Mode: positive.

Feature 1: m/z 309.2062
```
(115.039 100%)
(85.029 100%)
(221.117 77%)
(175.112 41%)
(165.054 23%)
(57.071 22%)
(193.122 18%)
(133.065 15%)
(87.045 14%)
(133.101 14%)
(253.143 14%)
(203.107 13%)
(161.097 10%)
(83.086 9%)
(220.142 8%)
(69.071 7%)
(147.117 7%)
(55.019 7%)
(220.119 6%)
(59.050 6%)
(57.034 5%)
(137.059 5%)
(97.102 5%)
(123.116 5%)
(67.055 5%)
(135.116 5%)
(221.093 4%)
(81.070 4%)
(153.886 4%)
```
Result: Likely formula C18H28O4 ([M+H]+, ion C18H29O4+). (p = 0.82). Retention time: 10.0 min.
Annotated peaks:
221.117 C13H17O3+ loss of C5H12O
193.122 C12H17O2+
175.112 C12H15O+
165.054 C9H9O3+
161.097 C11H13O+
147.117 C11H15+
137.059 C8H9O2+
133.101 C10H13+
133.065 C9H9O+
123.116 C9H15+
115.039 C5H7O3+
97.102 C7H13+
87.045 C4H7O2+
85.029 C4H5O2+
83.086 C6H11+
81.070 C6H9+
69.071 C5H9+
67.055 C5H7+
59.050 C3H7O+
57.071 C4H9+
57.034 C3H5O+
55.019 C3H3O+

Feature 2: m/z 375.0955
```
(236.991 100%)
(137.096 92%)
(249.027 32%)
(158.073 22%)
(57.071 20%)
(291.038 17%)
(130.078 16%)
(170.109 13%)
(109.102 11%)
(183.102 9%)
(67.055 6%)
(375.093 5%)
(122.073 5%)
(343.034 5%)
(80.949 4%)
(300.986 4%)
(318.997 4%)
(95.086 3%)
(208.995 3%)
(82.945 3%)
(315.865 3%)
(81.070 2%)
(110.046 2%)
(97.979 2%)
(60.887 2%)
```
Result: Fragments with one fitting formula: 137.096 C9H13O+, 109.102 C8H13+, 67.055 C5H7+, 57.071 C4H9+. Retention time: 10.0 min.

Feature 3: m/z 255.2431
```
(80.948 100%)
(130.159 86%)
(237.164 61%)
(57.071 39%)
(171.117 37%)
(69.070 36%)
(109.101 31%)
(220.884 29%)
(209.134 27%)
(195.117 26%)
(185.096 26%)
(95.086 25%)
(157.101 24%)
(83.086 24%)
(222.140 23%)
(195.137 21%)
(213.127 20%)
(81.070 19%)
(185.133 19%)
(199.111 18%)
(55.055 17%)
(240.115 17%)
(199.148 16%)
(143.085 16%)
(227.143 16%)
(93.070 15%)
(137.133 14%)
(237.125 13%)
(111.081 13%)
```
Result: Ion formula probably C15H31N2O+. Another ion of the same compound would help confirm this. Retention time: 10.0 min.

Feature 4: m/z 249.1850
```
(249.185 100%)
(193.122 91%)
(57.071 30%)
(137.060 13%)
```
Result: Likely 3',5'-Bis(tert-butyl)-4'-hydroxyacetophenone, CC(=O)c1cc(C(C)(C)C)c(O)c(C(C)(C)C)c1 (C16H24O2, [M+H]+). (p = 0.76). Retention time: 10.0 min.
Candidates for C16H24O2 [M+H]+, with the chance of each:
76% 3',5'-Bis(tert-butyl)-4'-hydroxyacetophenone, CC(=O)c1cc(C(C)(C)C)c(O)c(C(C)(C)C)c1
3% 1-(3,5-ditert-butyl-2-hydroxyphenyl)ethanone, CC(=O)c1cc(C(C)(C)C)cc(C(C)(C)C)c1O
3% 7-tert-butyl-2,2,8-trimethyl-3,4-dihydrochromen-6-ol, Cc1c2c(cc(O)c1C(C)(C)C)CCC(C)(C)O2
18% not listed
Annotated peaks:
249.185 precursor
193.122 C12H17O2+ (*c1cc(C(C)=O)cc(C(C)(C)C)c1O)
137.060 C8H9O2+
57.071 C4H9+ (*C(C)(C)C)

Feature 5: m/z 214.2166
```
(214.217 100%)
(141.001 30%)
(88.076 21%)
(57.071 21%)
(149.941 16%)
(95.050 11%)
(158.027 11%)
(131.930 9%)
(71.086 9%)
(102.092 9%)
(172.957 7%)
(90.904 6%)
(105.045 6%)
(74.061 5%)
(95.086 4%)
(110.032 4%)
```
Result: Likely formula C13H27NO ([M+H]+, ion C13H28NO+). Retention time: 10.0 min.

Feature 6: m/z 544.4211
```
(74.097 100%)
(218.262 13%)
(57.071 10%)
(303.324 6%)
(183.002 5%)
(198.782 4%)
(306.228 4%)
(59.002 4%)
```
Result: Ranked ion formulas (unconfirmed): C30H58NO7+ (55% of fragment height). Assuming C30H58NO7+: fragments: 306.228 C15H32NO5+, 74.097 C4H12N+, 57.071 C4H9+. Retention time: 10.0 min.

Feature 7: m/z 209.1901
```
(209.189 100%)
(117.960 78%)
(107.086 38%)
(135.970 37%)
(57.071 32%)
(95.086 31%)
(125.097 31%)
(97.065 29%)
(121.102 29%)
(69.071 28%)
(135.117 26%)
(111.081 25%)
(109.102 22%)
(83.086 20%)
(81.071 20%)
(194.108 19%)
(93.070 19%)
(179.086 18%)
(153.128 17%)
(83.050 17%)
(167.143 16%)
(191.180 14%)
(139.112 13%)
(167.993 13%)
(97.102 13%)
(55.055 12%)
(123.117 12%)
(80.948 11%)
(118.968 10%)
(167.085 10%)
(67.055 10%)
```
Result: Ion formula C14H25O+; adduct and structure open. (p = 1.00). Retention time: 10.1 min.
Candidates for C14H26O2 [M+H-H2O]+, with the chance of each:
30% 2,4,7,9-Tetramethyl-5-decyne-4,7-diol, CC(C)CC(C)(O)C#CC(C)(O)CC(C)C
70% not listed
Annotated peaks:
209.189 precursor
191.180 C14H23+ loss of H2O
167.143 C11H19O+ loss of C3H6
153.128 C10H17O+ loss of C4H8
139.112 C9H15O+ loss of C5H10
135.117 C10H15+ loss of C4H10O
125.097 C8H13O+ loss of C6H12
123.117 C9H15+ loss of C5H10O
121.102 C9H13+ loss of C5H12O
111.081 C7H11O+ loss of C7H14
109.102 C8H13+
107.086 C8H11+
97.102 C7H13+
97.065 C6H9O+
95.086 C7H11+
93.070 C7H9+
83.086 C6H11+
83.050 C5H7O+
81.071 C6H9+
69.071 C5H9+
67.055 C5H7+
57.071 C4H9+
55.055 C4H7+

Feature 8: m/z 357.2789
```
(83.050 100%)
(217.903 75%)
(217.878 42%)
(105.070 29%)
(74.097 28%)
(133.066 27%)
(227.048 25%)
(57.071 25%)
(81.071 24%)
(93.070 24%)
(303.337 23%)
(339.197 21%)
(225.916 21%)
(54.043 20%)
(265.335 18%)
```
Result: Ion formula probably C24H37O2+. Retention time: 10.1 min.

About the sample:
Source given for the study: environmental samples
Mass spectrometer: Q Exactive HF
Preparation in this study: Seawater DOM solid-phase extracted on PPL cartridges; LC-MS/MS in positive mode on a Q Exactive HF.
Sample: material: seawater dissolved organic matter; setting: ocean cast 12; extract: PPL solid-phase extraction; method: LC-MS/MS positive mode, Q Exactive HF
Study: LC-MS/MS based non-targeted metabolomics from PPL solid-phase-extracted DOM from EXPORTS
Keywords: DOM, LC-MS/MS
